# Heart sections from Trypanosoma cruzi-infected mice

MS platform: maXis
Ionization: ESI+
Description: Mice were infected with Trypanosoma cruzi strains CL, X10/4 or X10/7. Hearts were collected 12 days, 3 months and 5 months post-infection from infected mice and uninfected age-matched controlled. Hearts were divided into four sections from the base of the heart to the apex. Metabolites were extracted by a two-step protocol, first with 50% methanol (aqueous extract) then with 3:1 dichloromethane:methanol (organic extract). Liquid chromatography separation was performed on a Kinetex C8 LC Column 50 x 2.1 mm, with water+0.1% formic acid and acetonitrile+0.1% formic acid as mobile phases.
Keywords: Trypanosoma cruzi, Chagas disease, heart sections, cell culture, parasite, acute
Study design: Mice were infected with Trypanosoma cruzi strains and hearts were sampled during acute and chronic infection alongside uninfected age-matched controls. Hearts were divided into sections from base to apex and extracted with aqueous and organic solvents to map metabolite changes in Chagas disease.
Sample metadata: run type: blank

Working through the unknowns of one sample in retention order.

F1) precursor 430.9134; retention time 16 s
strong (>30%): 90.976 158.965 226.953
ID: Reads as inorganic or metal-containing ion. Confidence 0.80.

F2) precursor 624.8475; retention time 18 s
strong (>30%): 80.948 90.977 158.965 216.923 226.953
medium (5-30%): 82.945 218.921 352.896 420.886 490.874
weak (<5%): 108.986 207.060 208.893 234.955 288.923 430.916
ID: Reads as inorganic or metal-containing ion. Confidence 0.80.

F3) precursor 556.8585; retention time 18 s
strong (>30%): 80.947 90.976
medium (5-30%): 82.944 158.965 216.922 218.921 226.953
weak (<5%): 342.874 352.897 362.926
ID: Reads as inorganic or metal-containing ion. Confidence 0.80.

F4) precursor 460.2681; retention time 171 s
strong (>30%): 119.085 [C9H11+]
medium (5-30%): 81.064 85.027 [C4H5O2+] 91.054 [C7H7+] 93.068 97.064 [C6H9O+] 99.044 [C5H7O2+] 105.068 [C8H9+] 107.084 [C8H11+] 120.089 123.082 135.081 [C9H11O+] 137.095 [C9H13O+] 166.069 [C5H12NO5+] 173.117 [C9H17O3+] 188.081 214.936 251.130
ID: Ion formula C26H38NO6+; adduct and structure open. A better scan would help confirm this. Confidence 0.93.

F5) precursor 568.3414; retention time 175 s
strong (>30%): 86.096 [C5H12N+] 125.000 184.074
medium (5-30%): 77.038 [C6H5+] 79.053 [C6H7+] 81.070 [C6H9+] 87.101 91.054 [C7H7+] 93.068 95.085 [C7H11+] 98.984 [H4O4P+] 104.105 105.073 119.086 [C9H11+] 121.100 123.080 [C8H11O+] 143.083 185.075
ID: Probably LPC 22:6, C30H50NO7P, as [M+H]+. A better scan would help confirm this. Confidence 0.77.

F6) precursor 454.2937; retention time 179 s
strong (>30%): 313.276 [C19H37O3+ loss of C2H8NO4P]
medium (5-30%): 79.054 [C6H7+] 95.086 [C7H11+] 98.984 [H4O4P+] 105.046 111.082 137.054 137.097 [C9H13O+] 151.075 [C9H11O2+] 157.024 159.118 175.027 176.997 184.075 282.277 [C18H36NO+ loss of C3H9O6P] 314.281 321.029 454.294 [C21H45NO7P+ precursor]
ID: Tentative composition C21H45NO7P+. Confidence 0.58.

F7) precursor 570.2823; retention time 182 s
strong (>30%): 184.073
medium (5-30%): 79.053 85.100 [C6H13+] 86.097 [C5H12N+] 88.038 [C3H6NO2+] 93.071 [C7H9+] 98.982 105.043 105.071 [C8H9+] 111.085 119.083 121.102 [C9H13+] 125.002 169.101 [C13H13+] 185.073 279.236 385.275 [C25H37O3+ loss of C3H8NO6P] 387.293 [C25H39O3+ loss of C3H6NO6P]
ID: A weak lead: LPS 22:6, C28H44NO9P, [M+H]+. This spectrum alone may not be enough to confirm it. Confidence 0.50.

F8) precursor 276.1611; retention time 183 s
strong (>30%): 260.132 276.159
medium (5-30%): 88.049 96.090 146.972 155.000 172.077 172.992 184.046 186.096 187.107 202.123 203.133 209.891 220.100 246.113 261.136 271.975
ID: Tentative composition C16H22NO3+. A better scan would help confirm this. Some main peaks are unassigned, so the spectrum may be mixed.

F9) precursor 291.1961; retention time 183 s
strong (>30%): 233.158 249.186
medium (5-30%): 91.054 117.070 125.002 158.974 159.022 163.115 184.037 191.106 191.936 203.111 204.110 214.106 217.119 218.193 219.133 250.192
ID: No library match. Formula: undetermined. Precursor loses C2H2O to 249.186. Fragments with one fitting formula: 117.070 C9H9+, 91.054 C7H7+.

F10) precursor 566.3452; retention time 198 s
strong (>30%): 85.028 [C4H5O2+] 95.087 [C7H11+] 124.999 425.330 426.330
medium (5-30%): 79.055 [C6H7+] 81.069 [C6H9+] 85.101 [C6H13+] 86.031 98.985 [H4O4P+] 105.071 [C8H9+] 115.038 [C5H7O3+] 137.095 [C9H13O+] 155.008 159.064 [C7H11O4+] 308.294 [C20H38NO+] 310.312 [C20H40NO+] 423.311 [C25H43O5+ loss of C2H10NO4P]
ID: Ion formula C27H53NO9P+; adduct and structure open. A better scan would help confirm this. Confidence 0.91.

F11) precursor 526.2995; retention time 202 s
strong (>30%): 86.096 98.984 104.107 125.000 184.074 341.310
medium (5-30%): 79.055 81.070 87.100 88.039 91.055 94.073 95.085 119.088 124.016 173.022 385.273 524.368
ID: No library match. Ranked ion formulas (unconfirmed): C25H45NNaO9+ (score 0.12, explains 84%). Fragments with one fitting formula: 104.107 C5H14NO+, 91.055 C7H7+, 88.039 C3H6NO2+, 86.096 C5H12N+, 81.070 C6H9+, 79.055 C6H7+. Possible markers: 104.107 (choline), 91.055 (benzyl or tropylium).

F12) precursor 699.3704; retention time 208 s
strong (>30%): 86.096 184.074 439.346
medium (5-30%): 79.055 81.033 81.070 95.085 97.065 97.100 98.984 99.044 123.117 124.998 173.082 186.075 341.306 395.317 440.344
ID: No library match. Formula: undetermined. Fragments with one fitting formula: 123.117 C9H15+, 97.100 C7H13+, 86.096 C5H12N+, 79.055 C6H7+.

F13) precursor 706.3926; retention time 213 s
strong (>30%): 81.033 [C5H5O+] 86.097 [C5H12N+] 184.073
medium (5-30%): 81.071 [C6H9+] 83.085 [C6H11+] 85.101 [C6H13+] 88.040 [C3H6NO2+] 91.054 [C7H7+] 93.070 [C7H9+] 95.086 [C7H11+] 98.985 [H4O4P+] 117.068 125.000 163.078 185.080 [C9H13O4+] 341.304 [C21H41O3+] 521.383 [C31H53O6+ loss of C3H8NO6P] 523.402 [C31H55O6+ loss of C3H6NO6P]
ID: C34H61NO12P+; most likely C34H60NO12P as [M+H]+. No structure assigned. Confidence 0.76.

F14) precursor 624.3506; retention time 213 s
strong (>30%): 124.999 184.075 439.340 [C26H47O5+ loss of C3H8NO6P]
medium (5-30%): 81.072 83.085 [C6H11+] 85.103 [C6H13+] 86.096 [C5H12N+] 88.040 [C3H6NO2+] 91.053 [C7H7+] 95.087 98.988 99.045 [C5H7O2+] 140.071 [C7H10NO2+] 155.011 [C3H8O5P+] 341.304 [C21H41O3+] 440.345 441.328 622.405
ID: A weak lead: PS 23:1;O, C29H54NO11P, [M+H]+. Confidence 0.84.

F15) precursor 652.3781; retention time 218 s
strong (>30%): 81.070 [C6H9+] 86.097 [C5H12N+] 124.999 184.074
medium (5-30%): 79.052 82.075 88.038 [C3H6NO2+] 91.056 93.070 [C7H9+] 95.050 [C6H7O+] 95.085 [C7H11+] 98.985 [H4O4P+] 155.012 185.074 341.305 [C21H41O3+] 467.373 [C28H51O5+ loss of C3H8NO6P] 468.379 [C24H55NO5P+ loss of C7H4O6] 652.376 [C31H59NO11P+ precursor]
ID: A weak lead: PS 25:1;O, C31H58NO11P, [M+H]+. A better scan would help confirm this. Confidence 0.68.

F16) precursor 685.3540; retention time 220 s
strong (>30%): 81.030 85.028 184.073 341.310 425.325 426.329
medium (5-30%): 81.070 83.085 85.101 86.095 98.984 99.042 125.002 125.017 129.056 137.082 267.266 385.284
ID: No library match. Formula: undetermined. Fragments with one fitting formula: 86.095 C5H12N+, 85.101 C6H13+, 85.028 C4H5O2+, 83.085 C6H11+, 81.070 C6H9+.

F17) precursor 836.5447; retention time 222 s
strong (>30%): 184.075
medium (5-30%): 86.097 [C5H12N+] 125.000 185.078
weak (<5%): 79.053 91.054 651.542
ID: A weak lead: PS 40:6, C46H78NO10P, [M+H]+. A better scan would help confirm this. Confidence 0.69.

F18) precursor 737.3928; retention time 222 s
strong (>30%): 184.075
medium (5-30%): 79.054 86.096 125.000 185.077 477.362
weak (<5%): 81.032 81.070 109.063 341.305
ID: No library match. Formula: undetermined. Fragments with one fitting formula: 86.096 C5H12N+, 79.054 C6H7+.

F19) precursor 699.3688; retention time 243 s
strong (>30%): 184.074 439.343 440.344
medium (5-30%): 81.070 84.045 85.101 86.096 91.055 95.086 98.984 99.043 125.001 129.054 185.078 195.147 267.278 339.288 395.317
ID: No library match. Formula: undetermined. Fragments with one fitting formula: 95.086 C7H11+, 91.055 C7H7+, 86.096 C5H12N+, 85.101 C6H13+, 84.045 C4H6NO+, 81.070 C6H9+.

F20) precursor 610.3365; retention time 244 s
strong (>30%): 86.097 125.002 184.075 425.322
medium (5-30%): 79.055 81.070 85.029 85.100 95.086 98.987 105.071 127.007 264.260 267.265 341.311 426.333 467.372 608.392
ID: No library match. Formula: undetermined. Fragments with one fitting formula: 95.086 C7H11+, 86.097 C5H12N+, 85.029 C4H5O2+, 81.070 C6H9+, 79.055 C6H7+.

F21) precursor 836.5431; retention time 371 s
strong (>30%): 184.074
medium (5-30%): 79.054 [C6H7+] 81.069 [C6H9+] 86.096 [C5H12N+] 88.039 [C3H6NO2+] 91.054 [C7H7+] 93.071 [C7H9+] 95.085 [C7H11+] 105.070 [C8H9+] 117.069 [C9H9+] 119.085 [C9H11+] 125.000 131.086 [C10H11+] 185.076 341.307 [C21H41O3+] 651.534 652.536 653.552 [C43H73O4+ loss of C3H6NO6P]
ID: C46H79NO10P+; most likely C46H78NO10P as [M+H]+. No structure assigned. Class: Glycerophospholipids. A better scan would help confirm this. Confidence 0.79.

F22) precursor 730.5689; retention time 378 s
strong (>30%): 81.070 [C6H9+] 83.086 [C6H11+] 184.073 337.273 [C21H37O3+]
medium (5-30%): 79.053 [C6H7+] 85.101 [C6H13+] 86.098 93.071 [C7H9+] 95.085 [C7H11+] 121.101 [C9H13+] 123.117 [C9H15+] 125.001 185.078 294.321 307.283 338.283 339.291 [C21H39O3+] 340.293
ID: Ion formula C41H81NO7P+; adduct and structure open. A better scan would help confirm this. Confidence 0.94.

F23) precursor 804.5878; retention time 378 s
strong (>30%): 184.074
medium (5-30%): 86.096 [C5H12N+] 125.000 185.078
weak (<5%): 79.054 [C6H7+] 91.054 95.086 385.274
ID: Tentative composition C47H83NO7P+. Confidence 0.58.

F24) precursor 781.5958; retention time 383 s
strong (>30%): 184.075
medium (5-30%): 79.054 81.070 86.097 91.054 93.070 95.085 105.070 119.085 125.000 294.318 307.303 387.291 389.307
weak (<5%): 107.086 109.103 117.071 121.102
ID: Tentative composition C45H83NO7P+. The selected precursor is its M+1 isotope peak. Confidence 0.65.

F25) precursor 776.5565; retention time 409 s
strong (>30%): 79.054 [C6H7+] 81.069 [C6H9+] 83.084 [C6H11+] 91.055 [C7H7+] 93.070 [C7H9+] 95.086 [C7H11+] 105.068 184.075 294.316 [C20H40N+] 385.274 633.588
medium (5-30%): 86.096 [C5H12N+] 97.100 [C7H13+] 107.087 [C8H11+] 109.102 [C8H13+] 119.086 [C9H11+] 121.102 [C9H13+] 387.290 [C25H39O3+]
ID: Tentative composition C45H79NO7P+. Confidence 0.85.
